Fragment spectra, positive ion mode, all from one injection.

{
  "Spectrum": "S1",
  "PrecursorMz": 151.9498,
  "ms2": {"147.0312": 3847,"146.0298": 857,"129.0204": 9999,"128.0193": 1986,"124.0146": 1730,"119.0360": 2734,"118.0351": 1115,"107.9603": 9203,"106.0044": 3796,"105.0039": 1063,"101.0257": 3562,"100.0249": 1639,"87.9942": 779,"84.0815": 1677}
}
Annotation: Losses from the precursor: CO2 to 107.9603. It comes off at 97 s.

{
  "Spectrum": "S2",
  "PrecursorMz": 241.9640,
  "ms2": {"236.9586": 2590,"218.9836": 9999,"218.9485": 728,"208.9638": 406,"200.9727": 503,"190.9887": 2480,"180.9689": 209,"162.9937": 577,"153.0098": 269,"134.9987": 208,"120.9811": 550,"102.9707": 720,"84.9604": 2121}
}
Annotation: Likely inorganic or metal-containing ion. It comes off at 100 s.

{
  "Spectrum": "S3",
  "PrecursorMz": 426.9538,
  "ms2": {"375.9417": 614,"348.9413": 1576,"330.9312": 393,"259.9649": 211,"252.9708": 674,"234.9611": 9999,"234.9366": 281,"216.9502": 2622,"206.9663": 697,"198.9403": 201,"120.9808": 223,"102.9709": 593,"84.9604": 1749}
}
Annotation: Likely inorganic or metal-containing ion. It comes off at 102 s.

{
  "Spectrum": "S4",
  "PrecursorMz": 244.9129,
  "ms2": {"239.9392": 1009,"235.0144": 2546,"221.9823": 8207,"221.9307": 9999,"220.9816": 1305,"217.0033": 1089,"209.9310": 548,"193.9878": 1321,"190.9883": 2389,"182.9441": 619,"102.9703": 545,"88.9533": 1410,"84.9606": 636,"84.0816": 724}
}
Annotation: Likely inorganic or metal-containing ion. It comes off at 102 s.

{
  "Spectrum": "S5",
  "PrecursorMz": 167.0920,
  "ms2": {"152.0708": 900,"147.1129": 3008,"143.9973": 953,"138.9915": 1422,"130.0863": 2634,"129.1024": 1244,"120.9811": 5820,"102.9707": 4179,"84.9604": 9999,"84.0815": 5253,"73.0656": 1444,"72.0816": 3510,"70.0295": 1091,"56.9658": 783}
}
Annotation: By mass alone: 130.0863 C6H12NO2+, 84.0815 C5H10N+, 73.0656 C4H9O+. Often a marker: 84.0815 (lysine or pipecolate immonium); isomers are possible. It comes off at 103 s.

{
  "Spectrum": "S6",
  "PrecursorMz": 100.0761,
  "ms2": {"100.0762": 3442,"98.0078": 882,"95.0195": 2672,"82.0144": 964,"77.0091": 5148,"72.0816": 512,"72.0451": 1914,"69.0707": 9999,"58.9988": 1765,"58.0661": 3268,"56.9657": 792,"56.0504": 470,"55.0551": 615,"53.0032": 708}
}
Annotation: Losses from the precursor: C2H4 to 72.0451, C2H2O to 58.0661. By mass alone: 72.0451 C3H6NO+. It comes off at 104 s.

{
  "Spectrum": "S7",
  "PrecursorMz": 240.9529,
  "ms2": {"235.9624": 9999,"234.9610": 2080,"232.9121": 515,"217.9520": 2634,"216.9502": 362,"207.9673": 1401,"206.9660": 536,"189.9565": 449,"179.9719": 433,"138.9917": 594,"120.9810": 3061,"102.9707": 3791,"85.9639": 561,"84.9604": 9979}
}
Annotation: Likely inorganic or metal-containing ion. It comes off at 106 s.

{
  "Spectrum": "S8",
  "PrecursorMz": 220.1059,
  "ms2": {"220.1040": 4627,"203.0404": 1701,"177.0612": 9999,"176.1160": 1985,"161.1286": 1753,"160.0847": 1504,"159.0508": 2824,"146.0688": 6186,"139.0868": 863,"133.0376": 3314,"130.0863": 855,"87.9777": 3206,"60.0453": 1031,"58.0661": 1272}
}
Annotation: Losses from the precursor: CO2 to 176.1160, C2H4O2 to 160.0847. By mass alone: 139.0868 C7H11N2O+, 130.0863 C6H12NO2+. It comes off at 112 s.

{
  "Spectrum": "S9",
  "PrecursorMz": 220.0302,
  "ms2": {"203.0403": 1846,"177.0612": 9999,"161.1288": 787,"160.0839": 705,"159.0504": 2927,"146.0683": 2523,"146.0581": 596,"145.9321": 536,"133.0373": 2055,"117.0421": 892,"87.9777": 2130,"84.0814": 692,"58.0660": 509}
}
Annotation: Unknown. It comes off at 113 s.

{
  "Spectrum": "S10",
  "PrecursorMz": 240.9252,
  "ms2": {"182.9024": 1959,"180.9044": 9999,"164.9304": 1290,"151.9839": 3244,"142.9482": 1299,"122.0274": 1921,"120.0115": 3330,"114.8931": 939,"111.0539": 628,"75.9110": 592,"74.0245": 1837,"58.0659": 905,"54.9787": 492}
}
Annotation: Likely inorganic or metal-containing ion. It comes off at 114 s.

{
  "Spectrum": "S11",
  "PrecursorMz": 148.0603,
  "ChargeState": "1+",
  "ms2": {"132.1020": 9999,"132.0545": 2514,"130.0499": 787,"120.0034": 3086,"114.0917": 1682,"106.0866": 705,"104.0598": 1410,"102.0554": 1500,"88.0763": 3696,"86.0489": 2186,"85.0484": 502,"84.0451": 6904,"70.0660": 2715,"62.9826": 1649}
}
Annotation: Losses from the precursor: CH2O2 to 102.0554, CH2O2 + H2O to 84.0451. Fragments: 130.0499 C5H8NO3+, 102.0554 C4H8NO2+, 84.0451 C4H6NO+, 70.0660 C4H8N+. C5H10NO4+; most likely C5H9NO4 as [M+H]+. No structure assigned. Much of the strong signal is not assigned to this ion. It comes off at 115 s.

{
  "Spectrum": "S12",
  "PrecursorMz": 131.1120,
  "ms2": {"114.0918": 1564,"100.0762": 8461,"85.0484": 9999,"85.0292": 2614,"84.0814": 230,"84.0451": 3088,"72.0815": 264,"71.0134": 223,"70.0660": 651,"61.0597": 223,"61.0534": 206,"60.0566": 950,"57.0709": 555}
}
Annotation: Composition C4H12N5+; not identified further. The selected precursor is its M+1 isotope peak. It comes off at 119 s.

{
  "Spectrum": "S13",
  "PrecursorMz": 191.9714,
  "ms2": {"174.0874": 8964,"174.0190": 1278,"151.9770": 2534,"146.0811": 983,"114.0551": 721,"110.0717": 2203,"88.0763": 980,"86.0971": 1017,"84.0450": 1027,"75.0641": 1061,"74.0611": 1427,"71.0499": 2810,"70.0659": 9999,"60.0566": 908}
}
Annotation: Not annotated. It comes off at 124 s.

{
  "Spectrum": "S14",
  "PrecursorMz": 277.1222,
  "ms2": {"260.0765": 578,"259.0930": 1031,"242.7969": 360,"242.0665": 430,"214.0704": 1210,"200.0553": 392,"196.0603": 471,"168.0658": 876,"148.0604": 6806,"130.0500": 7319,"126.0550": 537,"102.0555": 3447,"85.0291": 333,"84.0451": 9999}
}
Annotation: By mass alone: 130.0500 C5H8NO3+, 102.0555 C4H8NO2+, 84.0451 C4H6NO+. Often a marker: 84.0451 (glutamate or glutamine fragment); isomers are possible. It comes off at 129 s.

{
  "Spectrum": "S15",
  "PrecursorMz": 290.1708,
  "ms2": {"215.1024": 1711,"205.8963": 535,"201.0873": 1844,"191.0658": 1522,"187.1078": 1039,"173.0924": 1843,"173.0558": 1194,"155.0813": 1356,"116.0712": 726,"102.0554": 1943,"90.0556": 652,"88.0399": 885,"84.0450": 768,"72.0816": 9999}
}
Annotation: C12H24N3O5+; most likely C12H23N3O5 as [M+H]+. No structure assigned. It comes off at 135 s.
Possible structures for C12H23N3O5 [M+H]+ (probability): Vazabitide B, CC(C)C(N)C(=O)NC(C(=O)O)C1CC(O)C(O)CN1 (0.13) | CC(C)C(N)C(=O)NC(CCC(=O)O)C(=O)NCCO (in silico) (0.03) | something else (0.84)

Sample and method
Instrument: Q Exactive
Study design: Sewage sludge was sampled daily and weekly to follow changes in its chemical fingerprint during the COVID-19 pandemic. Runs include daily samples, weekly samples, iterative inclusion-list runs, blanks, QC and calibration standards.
Method: iterative inclusion list acquisition
Material: sewage sludge
Title: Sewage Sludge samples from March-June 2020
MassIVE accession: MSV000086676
